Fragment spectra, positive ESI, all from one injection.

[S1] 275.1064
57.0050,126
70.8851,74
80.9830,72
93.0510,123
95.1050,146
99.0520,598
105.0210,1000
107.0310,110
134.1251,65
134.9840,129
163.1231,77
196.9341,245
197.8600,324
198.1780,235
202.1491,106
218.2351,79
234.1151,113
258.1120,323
Ion formula C19H15O2+; adduct and structure open. This scan alone may not settle the call. Some main peaks are unassigned, so the spectrum may be mixed. Elutes at 868 s.

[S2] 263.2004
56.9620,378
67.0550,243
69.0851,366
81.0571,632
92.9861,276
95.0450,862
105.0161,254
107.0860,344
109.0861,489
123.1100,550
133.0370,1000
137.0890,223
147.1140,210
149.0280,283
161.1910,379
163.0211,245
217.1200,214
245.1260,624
Unassigned. Elutes at 868 s.

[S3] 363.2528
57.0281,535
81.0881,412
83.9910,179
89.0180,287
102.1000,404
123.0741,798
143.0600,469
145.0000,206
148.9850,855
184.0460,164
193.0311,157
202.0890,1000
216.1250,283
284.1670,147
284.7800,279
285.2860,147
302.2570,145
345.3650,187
Tentative composition C22H35O4+. Some main peaks are unassigned, so the spectrum may be mixed. Elutes at 868 s.

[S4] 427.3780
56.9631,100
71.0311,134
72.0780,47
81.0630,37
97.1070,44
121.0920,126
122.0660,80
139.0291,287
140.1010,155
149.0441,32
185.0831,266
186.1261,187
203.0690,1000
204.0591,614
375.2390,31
Tentative composition C26H51O4+. Some main peaks are unassigned, so the spectrum may be mixed. Elutes at 868 s.

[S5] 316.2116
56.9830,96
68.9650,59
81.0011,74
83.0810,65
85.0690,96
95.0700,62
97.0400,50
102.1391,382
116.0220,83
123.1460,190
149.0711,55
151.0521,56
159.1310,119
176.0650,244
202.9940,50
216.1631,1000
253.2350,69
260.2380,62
Tentative composition C16H30NO5+. This scan alone may not settle the call. Some main peaks are unassigned, so the spectrum may be mixed. Elutes at 868 s.

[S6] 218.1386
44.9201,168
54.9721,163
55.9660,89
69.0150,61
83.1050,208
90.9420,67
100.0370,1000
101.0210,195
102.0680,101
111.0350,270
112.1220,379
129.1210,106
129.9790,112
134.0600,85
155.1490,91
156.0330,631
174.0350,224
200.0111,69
Tentative composition C10H20NO4+. Some main peaks are unassigned, so the spectrum may be mixed. Elutes at 868 s.

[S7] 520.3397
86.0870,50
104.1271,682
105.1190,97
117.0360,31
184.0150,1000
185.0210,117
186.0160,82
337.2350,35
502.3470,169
Tentative composition C26H51NO7P+. Elutes at 869 s.

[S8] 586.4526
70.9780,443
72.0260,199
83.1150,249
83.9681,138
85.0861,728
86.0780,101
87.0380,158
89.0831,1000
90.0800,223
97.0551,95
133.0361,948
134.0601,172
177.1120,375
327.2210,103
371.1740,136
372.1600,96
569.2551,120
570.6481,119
Ion formula C29H64NO10+; adduct and structure open. This scan alone may not settle the call. Elutes at 869 s.

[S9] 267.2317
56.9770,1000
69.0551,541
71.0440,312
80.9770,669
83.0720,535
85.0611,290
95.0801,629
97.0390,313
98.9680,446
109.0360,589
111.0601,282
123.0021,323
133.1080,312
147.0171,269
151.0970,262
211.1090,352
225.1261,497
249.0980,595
No annotation. Elutes at 869 s.

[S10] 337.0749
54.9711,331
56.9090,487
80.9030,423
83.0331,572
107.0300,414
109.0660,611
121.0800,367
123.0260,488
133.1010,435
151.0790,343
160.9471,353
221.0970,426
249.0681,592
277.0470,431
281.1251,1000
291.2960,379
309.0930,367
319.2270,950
Not annotated. Elutes at 869 s.

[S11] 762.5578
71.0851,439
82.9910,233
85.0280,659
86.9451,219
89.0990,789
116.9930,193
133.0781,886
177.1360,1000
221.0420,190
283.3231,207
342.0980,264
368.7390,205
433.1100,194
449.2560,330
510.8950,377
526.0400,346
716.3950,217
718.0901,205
No confident match or formula. Elutes at 869 s.

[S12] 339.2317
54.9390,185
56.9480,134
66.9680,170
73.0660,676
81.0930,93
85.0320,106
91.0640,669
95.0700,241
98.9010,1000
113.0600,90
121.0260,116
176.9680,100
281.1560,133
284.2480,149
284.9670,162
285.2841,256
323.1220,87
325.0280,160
Tentative composition C23H31O2+. This scan alone may not settle the call. Some main peaks are unassigned, so the spectrum may be mixed. Elutes at 869 s.

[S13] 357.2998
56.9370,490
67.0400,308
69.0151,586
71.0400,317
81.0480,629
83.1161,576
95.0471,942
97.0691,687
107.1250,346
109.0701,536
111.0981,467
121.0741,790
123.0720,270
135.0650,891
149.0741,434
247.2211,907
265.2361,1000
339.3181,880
Tentative composition C21H41O4+. This scan alone may not settle the call. Some main peaks are unassigned, so the spectrum may be mixed. Elutes at 870 s.

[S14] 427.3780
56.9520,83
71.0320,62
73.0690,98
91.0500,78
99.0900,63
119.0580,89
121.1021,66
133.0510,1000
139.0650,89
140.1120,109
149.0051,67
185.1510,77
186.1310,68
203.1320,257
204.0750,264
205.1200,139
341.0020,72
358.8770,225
Ion formula C26H51O4+; adduct and structure open. This scan alone may not settle the call. Elutes at 870 s.

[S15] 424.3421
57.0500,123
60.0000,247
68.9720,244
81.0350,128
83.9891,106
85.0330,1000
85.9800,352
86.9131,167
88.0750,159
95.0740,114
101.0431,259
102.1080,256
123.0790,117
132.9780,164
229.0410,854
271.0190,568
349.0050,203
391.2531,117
Tentative composition C25H46NO4+. Some main peaks are unassigned, so the spectrum may be mixed. Elutes at 870 s.

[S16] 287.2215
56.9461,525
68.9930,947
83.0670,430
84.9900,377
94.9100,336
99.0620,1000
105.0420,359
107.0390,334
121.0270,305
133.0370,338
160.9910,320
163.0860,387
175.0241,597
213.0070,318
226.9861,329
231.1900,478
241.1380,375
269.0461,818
Tentative composition C16H31O4+. Some main peaks are unassigned, so the spectrum may be mixed. Elutes at 870 s.

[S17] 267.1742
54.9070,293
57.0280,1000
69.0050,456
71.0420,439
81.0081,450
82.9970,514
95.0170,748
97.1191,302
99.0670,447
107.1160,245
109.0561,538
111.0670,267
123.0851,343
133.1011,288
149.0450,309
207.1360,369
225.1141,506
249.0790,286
Unassigned. Elutes at 870 s.

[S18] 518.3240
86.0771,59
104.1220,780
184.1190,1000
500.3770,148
Ion formula C26H49NO7P+; adduct and structure open. This scan alone may not settle the call. Some main peaks are unassigned, so the spectrum may be mixed. Elutes at 871 s.

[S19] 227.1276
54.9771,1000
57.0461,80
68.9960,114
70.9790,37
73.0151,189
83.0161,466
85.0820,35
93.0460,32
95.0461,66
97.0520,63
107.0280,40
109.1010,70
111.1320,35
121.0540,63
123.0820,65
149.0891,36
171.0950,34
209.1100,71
Ion formula C12H19O4+; adduct and structure open. This scan alone may not settle the call. Some main peaks are unassigned, so the spectrum may be mixed. Elutes at 871 s.

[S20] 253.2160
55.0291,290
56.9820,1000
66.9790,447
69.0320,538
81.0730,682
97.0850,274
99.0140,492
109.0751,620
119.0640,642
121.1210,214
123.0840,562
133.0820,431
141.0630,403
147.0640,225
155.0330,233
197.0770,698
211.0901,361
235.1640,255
Tentative composition C16H29O2+. Some main peaks are unassigned, so the spectrum may be mixed. Elutes at 871 s.

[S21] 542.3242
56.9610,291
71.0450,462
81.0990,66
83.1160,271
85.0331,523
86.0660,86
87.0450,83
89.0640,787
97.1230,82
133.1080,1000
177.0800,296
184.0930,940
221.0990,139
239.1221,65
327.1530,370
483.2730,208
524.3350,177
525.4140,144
Ion formula C28H49NO7P+; adduct and structure open. This scan alone may not settle the call. Some main peaks are unassigned, so the spectrum may be mixed. Elutes at 871 s.

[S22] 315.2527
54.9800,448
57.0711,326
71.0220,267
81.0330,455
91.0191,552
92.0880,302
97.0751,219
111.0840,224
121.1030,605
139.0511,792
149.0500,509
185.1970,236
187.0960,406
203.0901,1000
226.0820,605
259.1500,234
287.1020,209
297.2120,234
Not annotated. Elutes at 871 s.

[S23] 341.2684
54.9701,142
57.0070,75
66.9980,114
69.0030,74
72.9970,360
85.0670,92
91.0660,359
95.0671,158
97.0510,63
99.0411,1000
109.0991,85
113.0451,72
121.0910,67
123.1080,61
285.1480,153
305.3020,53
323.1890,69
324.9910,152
Tentative composition C20H37O4+. This scan alone may not settle the call. Some main peaks are unassigned, so the spectrum may be mixed. Elutes at 871 s.

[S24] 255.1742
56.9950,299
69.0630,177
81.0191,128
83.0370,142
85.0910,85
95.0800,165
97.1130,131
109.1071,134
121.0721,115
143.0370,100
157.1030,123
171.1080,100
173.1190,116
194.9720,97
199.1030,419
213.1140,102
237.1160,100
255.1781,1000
Not annotated. Elutes at 871 s.

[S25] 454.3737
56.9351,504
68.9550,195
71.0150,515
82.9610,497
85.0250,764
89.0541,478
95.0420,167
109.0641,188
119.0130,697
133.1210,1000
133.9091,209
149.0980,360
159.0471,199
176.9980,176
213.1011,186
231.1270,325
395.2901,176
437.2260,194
Ion formula C23H52NO7+; adduct and structure open. This scan alone may not settle the call. Some main peaks are unassigned, so the spectrum may be mixed. Elutes at 871 s.

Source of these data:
Species: Homo sapiens
MS platform: Orbitrap Eclipse
Method: MS/MS in quadrupole linear ion trap
Material: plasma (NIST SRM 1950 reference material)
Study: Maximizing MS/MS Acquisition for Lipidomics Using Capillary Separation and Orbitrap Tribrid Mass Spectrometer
Keywords: lipidomics, nanoLC, tribrid instrument
Repository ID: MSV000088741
